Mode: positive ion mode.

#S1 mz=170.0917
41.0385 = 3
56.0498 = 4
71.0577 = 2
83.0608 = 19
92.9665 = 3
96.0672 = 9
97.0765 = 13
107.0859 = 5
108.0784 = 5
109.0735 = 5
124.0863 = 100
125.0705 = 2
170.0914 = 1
[M+H]+ of C7H11N3O2, probably 1-Methyl-L-histidine, Cn1cnc(CC(N)C(=O)O)c1. Likely class: Carboxylic acids and derivatives.
Chance of each structure for C7H11N3O2 [M+H]+: 1-Methyl-L-histidine, Cn1cnc(CC(N)C(=O)O)c1, p=0.87; not listed, p=0.13

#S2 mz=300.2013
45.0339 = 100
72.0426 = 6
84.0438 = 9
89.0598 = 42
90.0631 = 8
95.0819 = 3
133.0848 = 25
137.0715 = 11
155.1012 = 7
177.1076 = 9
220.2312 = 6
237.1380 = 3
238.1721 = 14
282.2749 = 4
[M+NH4]+ of C12H26O7, probably Hexaethylene glycol, OCCOCCOCCOCCOCCOCCO.
Chance of each structure for C12H26O7 [M+NH4]+: Hexaethylene glycol, OCCOCCOCCOCCOCCOCCO, p=0.88; not listed, p=0.12

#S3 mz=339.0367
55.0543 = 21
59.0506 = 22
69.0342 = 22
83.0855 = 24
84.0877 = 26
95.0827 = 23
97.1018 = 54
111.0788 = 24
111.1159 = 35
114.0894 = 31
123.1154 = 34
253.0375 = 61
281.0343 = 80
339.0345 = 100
Mass differences fit C3H2O3 to 253.0375. Small ions: 111.1159 C8H15+, 97.1018 C7H13+, 83.0855 C6H11+.

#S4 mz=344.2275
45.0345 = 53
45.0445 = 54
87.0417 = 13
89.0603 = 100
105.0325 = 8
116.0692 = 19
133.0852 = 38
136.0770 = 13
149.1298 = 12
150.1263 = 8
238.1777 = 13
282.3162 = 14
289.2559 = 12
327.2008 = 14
Tentatively heptaethylene glycol, OCCOCCOCCOCCOCCOCCOCCO (C14H30O8, [M+NH4]+). The call may need more than this one scan.
Chance of each structure for C14H30O8 [M+NH4]+: heptaethylene glycol, OCCOCCOCCOCCOCCOCCOCCO, p=0.60; not listed, p=0.40

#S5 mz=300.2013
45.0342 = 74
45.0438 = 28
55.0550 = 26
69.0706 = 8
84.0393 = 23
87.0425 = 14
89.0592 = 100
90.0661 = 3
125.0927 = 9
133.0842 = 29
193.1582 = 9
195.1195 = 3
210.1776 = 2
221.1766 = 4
[M+NH4]+ of C12H26O7, probably Hexaethylene glycol, OCCOCCOCCOCCOCCOCCO.
Chance of each structure for C12H26O7 [M+NH4]+: Hexaethylene glycol, OCCOCCOCCOCCOCCOCCO, p=0.86; not listed, p=0.14

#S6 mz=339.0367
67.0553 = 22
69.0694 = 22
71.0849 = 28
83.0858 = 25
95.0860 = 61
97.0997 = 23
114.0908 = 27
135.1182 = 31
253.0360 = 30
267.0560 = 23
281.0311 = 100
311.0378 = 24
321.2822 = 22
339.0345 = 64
Mass differences fit C3H2O3 to 253.0360. Small ions: 95.0860 C7H11+, 83.0858 C6H11+, 71.0849 C5H11+.

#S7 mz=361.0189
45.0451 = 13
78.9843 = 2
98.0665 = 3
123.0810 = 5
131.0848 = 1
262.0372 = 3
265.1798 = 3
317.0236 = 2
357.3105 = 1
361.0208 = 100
Small ions: 131.0848 C10H11+, 123.0810 C8H11O+.

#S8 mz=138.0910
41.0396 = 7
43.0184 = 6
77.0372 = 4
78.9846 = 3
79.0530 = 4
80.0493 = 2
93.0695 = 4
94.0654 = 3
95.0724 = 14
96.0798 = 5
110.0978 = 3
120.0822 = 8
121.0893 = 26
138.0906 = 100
Ion C8H12NO+, likely [M+H]+ of C8H11NO; structure open.
Chance of each structure: 2,4,6-Trimethylpyridine 1-oxide, Cc1cc(C)[n+]([O-])c(C)c1 as [M+H]+, p=0.25; 1-hydroxy-2,4,5-trimethylpyridin-1-ium, Cc1cc(C)[n+](O)cc1C as [M]+, p=0.13; 1-hydroxy-2,3,6-trimethylpyridin-1-ium, Cc1ccc(C)[n+](O)c1C as [M]+, p=0.09; 1-hydroxy-2,3,4-trimethylpyridin-1-ium, Cc1cc[n+](O)c(C)c1C as [M]+, p=0.07; 2,3,5-trimethyl-1-oxidopyridin-1-ium, Cc1cc(C)c(C)[n+]([O-])c1 as [M+H]+, p=0.04; not listed, p=0.42

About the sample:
Source: Homo sapiens
Acquired on: 6545 Q-TOF LC/MS
Data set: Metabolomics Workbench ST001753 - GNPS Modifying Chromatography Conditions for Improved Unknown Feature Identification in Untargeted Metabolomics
